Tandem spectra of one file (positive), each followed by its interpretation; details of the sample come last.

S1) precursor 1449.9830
95.0859 (5, C7H11+), 97.1017 (2), 109.1016 (3), 111.1170 (1), 121.1018 (4), 123.1177 (2), 135.1178 (5, C10H15+), 137.1328 (2), 149.1329 (2), 163.1489 (1), 176.9930 (4, C3H7NaO5P+), 184.0713 (2), 195.0038 (3), 219.2125 (2), 237.2225 (3), 256.9599 (10, C3H8NaO8P2+), 263.2377 (2), 265.2532 (4, C18H33O+), 274.9705 (100, C3H10NaO9P2+), 573.4910 (7), 575.5058 (50), 601.5218 (45), 603.5370 (5), 611.2403 (2), 613.2667 (2), 849.4730 (4), 875.4889 (2), 1095.5004 (1)
Interpretation: Ion formula probably C79H144NaO17P2+. Estimated probability 0.64. Observed at 1510 s.

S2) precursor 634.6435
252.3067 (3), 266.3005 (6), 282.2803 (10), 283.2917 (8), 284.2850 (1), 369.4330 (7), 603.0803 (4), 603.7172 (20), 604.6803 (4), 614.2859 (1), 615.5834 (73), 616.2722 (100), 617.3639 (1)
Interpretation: Ion formula probably C42H82NO2+. The selected precursor is its M+2 isotope peak. Observed at 1528 s.

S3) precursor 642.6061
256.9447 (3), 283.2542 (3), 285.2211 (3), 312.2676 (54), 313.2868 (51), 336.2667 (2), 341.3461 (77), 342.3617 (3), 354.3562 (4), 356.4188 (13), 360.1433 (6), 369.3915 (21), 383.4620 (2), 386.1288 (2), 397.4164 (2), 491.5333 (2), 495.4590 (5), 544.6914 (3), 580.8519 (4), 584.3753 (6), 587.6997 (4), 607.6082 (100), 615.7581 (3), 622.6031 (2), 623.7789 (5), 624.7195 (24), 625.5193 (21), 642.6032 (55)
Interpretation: Ion formula probably C39H80NO5+. A better scan would help confirm this. Observed at 1512 s.

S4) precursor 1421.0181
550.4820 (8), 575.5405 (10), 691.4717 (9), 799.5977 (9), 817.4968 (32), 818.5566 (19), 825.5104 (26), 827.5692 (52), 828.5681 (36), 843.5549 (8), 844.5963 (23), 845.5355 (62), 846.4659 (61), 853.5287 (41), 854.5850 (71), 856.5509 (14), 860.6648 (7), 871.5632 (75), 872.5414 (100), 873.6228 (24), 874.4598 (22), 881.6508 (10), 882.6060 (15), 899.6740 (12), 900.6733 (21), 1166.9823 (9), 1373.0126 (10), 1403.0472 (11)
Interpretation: Ion formula probably C77H146NO17P2+. The selected precursor is its M+2 isotope peak. Observed at 1506 s.

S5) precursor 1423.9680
93.0704 (2), 95.0858 (5, C7H11+), 97.1014 (3), 107.0852 (1), 109.1018 (4), 111.1172 (1), 121.1018 (4), 123.1177 (2), 135.1176 (3), 149.1332 (2), 176.9922 (4), 195.0040 (3), 219.2118 (2), 237.2220 (5, C16H29O+), 256.9596 (11, C3H8NaO8P2+), 265.2538 (6, C18H33O+), 274.9707 (100, C3H10NaO9P2+), 311.2600 (2), 547.4726 (5), 575.5062 (90), 585.2269 (3), 595.2429 (2), 603.5374 (3), 849.4702 (7)
Interpretation: A weak lead: CL 68:4, C77H142O17P2, [M+Na]+. Estimated probability 0.53. Observed at 1502 s.

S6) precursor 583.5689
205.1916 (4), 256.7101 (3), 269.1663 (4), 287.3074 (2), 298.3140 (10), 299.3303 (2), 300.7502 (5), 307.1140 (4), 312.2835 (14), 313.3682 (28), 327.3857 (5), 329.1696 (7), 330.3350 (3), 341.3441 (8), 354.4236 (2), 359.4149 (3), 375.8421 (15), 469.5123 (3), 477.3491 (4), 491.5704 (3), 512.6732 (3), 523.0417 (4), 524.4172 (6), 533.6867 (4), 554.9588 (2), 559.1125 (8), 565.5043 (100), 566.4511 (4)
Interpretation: Ion formula probably C37H75O4+. A better scan would help confirm this. Some main peaks are unassigned, so the spectrum may be mixed. Observed at 1517 s.

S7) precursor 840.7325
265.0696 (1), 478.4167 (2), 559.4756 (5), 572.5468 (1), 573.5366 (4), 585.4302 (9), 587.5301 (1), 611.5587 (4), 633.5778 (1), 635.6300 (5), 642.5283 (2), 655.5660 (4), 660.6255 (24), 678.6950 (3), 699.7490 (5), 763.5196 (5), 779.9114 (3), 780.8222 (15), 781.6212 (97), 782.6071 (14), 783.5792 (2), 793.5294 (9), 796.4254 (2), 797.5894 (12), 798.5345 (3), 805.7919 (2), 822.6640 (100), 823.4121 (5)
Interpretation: Ion formula probably C50H98NO8+. A better scan would help confirm this. Some main peaks are unassigned, so the spectrum may be mixed. Observed at 1522 s.

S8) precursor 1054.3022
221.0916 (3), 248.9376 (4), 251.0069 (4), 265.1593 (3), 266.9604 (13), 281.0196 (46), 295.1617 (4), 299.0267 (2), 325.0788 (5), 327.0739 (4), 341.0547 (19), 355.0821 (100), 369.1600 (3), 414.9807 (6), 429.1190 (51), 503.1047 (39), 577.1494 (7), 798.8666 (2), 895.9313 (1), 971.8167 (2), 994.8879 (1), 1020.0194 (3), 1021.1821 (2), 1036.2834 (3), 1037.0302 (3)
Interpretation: Likely siloxane background ion. A better scan would help confirm this. Estimated probability 0.93. Observed at 1518 s.

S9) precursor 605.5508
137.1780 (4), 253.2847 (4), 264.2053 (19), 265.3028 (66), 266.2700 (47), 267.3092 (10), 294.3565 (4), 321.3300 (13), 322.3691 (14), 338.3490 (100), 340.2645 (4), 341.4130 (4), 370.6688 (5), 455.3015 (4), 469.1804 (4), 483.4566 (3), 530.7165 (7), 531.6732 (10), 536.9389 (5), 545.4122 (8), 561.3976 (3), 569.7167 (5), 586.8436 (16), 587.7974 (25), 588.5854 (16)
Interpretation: Ion formula probably C37H74NaO4+. This ion alone may not settle the call. Observed at 1525 s.

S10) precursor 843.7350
184.0847 (100, C8H12N2O3+•), 561.6036 (3), 571.6294 (1), 586.5705 (2), 587.5574 (6, C36H76O3P+), 588.5404 (1), 589.6130 (2), 615.6259 (3), 616.6951 (1), 658.9352 (1), 702.8033 (2), 782.6858 (2), 783.6841 (6), 784.6874 (1), 825.0015 (3), 825.8561 (25)
Interpretation: Probably SM 44:1;O2, C49H99N2O6P, as [M+H]+. A better scan would help confirm this. Estimated probability 0.75. Observed at 1520 s.

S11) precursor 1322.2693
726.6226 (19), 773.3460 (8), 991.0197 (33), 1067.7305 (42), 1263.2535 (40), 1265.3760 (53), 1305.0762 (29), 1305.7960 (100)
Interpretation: Ion formula C84H166N2NaO6+; adduct and structure open. This ion alone may not settle the call. Some main peaks are unassigned, so the spectrum may be mixed. Observed at 1529 s.

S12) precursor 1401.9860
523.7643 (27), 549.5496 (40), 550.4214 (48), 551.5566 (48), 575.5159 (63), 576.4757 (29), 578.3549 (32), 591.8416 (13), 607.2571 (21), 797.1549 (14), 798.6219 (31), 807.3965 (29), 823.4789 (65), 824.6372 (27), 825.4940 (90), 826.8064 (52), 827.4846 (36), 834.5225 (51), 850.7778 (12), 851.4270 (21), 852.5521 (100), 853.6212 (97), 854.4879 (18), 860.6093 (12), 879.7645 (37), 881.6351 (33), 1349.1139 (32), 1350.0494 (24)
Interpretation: Ion formula probably C77H143O17P2+. This ion alone may not settle the call. Some main peaks are unassigned, so the spectrum may be mixed. Observed at 1504 s.

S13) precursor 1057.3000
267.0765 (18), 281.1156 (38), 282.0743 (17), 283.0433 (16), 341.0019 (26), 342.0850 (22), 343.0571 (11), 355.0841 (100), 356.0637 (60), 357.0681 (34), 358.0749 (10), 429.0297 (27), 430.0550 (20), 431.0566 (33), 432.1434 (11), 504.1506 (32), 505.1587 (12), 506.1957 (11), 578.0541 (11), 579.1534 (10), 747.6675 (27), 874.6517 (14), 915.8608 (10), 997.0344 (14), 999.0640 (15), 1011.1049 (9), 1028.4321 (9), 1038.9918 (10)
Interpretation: Likely siloxane background ion. A better scan would help confirm this. Estimated probability 0.93. Observed at 1521 s.

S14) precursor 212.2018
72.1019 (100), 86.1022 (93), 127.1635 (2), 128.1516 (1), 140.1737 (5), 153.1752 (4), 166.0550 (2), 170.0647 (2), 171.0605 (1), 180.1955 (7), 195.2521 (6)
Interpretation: Ion formula probably C13H26NO+. Some main peaks are unassigned, so the spectrum may be mixed. Observed at 1523 s.

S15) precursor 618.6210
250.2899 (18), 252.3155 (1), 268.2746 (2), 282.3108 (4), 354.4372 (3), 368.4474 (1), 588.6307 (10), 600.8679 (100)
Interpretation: Ion formula probably C41H80NO2+. A better scan would help confirm this. Some main peaks are unassigned, so the spectrum may be mixed. Observed at 1505 s.

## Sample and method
Species: Homo sapiens
Mass spectrometer: LTQ Orbitrap Velos
Study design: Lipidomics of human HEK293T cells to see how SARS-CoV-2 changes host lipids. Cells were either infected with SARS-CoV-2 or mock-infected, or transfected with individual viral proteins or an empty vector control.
Strain: HEK293T
Time: 48 h
Treatment: viral protein NSP5 plasmid
Material: cells
Project: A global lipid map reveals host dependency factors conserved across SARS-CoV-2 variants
